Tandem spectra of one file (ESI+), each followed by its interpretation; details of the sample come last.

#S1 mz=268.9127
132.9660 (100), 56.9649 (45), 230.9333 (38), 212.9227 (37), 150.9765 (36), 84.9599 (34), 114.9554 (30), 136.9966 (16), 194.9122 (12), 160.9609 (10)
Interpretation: Likely inorganic or metal-containing ion. CE 80.

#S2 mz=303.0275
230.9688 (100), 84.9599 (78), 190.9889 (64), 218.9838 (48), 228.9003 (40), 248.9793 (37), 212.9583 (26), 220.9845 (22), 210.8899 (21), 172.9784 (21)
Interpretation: Likely inorganic or metal-containing ion. CE 50.

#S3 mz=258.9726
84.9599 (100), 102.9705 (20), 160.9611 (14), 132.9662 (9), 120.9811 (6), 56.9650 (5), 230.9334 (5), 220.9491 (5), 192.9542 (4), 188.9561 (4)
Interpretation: Likely inorganic or metal-containing ion. CE 50.

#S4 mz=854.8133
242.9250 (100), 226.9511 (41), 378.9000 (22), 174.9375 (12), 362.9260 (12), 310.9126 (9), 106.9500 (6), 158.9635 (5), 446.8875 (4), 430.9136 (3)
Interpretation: Probably not a sample metabolite as such: salt cluster ion, C12H12O24Na12K+. CE 30.

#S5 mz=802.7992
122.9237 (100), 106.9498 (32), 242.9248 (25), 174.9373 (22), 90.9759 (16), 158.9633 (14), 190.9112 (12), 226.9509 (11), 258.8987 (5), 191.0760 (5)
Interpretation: Probably not a sample metabolite as such: salt cluster ion, C11H7O18F6Na8K2+. CE 50.

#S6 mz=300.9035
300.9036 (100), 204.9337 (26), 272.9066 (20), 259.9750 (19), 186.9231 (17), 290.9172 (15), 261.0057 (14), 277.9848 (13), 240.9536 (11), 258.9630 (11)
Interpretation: Likely inorganic or metal-containing ion. CE 10.

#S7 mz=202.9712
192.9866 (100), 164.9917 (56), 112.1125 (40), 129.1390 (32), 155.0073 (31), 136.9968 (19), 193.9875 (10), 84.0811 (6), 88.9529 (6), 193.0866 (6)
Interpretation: Unknown. CE 25.

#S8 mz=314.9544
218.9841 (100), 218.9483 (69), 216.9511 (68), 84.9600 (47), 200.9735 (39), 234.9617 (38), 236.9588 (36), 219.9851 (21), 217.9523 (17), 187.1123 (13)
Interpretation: Likely inorganic or metal-containing ion. CE 25.

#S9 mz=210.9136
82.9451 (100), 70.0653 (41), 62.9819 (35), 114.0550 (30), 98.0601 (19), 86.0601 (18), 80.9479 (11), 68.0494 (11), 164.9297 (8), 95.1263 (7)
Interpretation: Unknown. CE 50.

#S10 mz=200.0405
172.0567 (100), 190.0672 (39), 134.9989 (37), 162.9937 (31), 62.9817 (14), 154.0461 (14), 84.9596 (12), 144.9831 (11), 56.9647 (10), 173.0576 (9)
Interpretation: No annotation. CE 50.

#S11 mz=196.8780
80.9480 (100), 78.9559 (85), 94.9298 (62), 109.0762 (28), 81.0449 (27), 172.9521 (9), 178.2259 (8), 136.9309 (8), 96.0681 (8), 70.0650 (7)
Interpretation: Likely inorganic or metal-containing ion. CE 50.

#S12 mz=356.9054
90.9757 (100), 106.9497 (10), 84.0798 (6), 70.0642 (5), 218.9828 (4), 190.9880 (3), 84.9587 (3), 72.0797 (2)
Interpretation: Likely inorganic or metal-containing ion. CE 50.

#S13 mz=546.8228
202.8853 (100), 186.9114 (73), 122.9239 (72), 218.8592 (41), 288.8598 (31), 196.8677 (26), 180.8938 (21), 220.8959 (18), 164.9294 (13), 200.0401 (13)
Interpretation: Likely inorganic or metal-containing ion. CE 50.

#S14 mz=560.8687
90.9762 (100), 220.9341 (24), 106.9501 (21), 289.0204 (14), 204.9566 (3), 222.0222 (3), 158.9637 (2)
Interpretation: Likely inorganic or metal-containing ion. CE 50.

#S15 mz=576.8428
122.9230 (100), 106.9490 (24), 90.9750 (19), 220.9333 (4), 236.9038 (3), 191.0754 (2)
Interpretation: Likely inorganic or metal-containing ion. CE 50.

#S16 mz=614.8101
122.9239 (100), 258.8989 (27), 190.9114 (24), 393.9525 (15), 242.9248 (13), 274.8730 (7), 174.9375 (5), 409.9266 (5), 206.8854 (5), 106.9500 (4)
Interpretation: Likely inorganic or metal-containing ion. CE 30.

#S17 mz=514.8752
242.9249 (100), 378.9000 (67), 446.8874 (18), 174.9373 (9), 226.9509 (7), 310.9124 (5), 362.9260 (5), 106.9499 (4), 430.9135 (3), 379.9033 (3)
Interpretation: Likely inorganic or metal-containing ion. CE 10.

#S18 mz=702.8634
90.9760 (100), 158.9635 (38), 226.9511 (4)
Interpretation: Probably not a sample metabolite as such: salt cluster ion, C10H10O20Na11+. CE 50.

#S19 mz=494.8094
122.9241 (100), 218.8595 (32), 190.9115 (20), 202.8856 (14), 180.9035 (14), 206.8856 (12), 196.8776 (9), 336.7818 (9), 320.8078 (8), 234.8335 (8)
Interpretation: Likely inorganic or metal-containing ion. CE 30.

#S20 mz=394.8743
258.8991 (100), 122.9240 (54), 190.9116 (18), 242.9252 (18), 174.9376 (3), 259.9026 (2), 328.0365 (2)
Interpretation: Likely inorganic or metal-containing ion. CE 10.

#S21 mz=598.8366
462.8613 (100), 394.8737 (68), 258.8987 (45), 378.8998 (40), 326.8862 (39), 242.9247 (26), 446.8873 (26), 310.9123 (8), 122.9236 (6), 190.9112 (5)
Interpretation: Likely inorganic or metal-containing ion. CE 10.

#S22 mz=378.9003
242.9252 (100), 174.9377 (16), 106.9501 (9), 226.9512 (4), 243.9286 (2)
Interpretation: Likely inorganic or metal-containing ion. CE 10.

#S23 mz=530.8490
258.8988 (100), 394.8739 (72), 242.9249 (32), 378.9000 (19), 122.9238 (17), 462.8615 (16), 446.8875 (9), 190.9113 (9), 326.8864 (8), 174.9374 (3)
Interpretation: Likely inorganic or metal-containing ion. CE 10.

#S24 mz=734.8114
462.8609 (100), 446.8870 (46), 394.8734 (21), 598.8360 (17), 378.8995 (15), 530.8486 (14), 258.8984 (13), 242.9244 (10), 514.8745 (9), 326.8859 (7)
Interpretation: Probably not a sample metabolite as such: salt cluster ion, C10H6O16F6Na7K2+. CE 10.

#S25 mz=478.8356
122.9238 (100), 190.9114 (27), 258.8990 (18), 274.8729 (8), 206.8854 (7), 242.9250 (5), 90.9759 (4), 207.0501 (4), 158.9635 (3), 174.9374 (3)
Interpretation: Likely inorganic or metal-containing ion. CE 25.

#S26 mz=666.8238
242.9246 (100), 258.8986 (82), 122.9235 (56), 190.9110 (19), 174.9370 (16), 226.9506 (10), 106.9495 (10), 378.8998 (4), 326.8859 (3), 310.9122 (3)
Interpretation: Likely inorganic or metal-containing ion. CE 25.

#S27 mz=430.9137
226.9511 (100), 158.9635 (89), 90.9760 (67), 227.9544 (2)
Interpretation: Probably not a sample metabolite as such: salt cluster ion, C6H6O12Na7+. CE 25.

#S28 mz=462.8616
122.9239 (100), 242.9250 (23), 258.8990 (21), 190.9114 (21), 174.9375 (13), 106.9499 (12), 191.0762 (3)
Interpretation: Likely inorganic or metal-containing ion. CE 25.

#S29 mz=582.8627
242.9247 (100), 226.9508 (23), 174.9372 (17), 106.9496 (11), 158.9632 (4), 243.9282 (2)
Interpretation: Likely inorganic or metal-containing ion. CE 25.

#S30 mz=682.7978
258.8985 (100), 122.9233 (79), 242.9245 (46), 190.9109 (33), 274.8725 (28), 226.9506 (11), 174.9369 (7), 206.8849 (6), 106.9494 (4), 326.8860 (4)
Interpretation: Likely inorganic or metal-containing ion. CE 25.

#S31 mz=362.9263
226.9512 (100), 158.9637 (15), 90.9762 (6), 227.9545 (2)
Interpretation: Likely inorganic or metal-containing ion. CE 10.

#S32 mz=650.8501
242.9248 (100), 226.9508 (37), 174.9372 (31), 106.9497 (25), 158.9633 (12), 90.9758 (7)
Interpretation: Likely inorganic or metal-containing ion. CE 30.

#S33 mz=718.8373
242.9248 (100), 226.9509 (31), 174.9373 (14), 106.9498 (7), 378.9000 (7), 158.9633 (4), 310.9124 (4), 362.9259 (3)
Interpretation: Probably not a sample metabolite as such: salt cluster ion, C10H10O20Na10K+. CE 25.

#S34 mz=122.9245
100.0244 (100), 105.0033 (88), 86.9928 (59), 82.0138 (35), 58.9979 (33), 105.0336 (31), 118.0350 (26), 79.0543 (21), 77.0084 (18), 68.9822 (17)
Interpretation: Not annotated. CE 30.

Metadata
Study organism: Homo sapiens
Dataset: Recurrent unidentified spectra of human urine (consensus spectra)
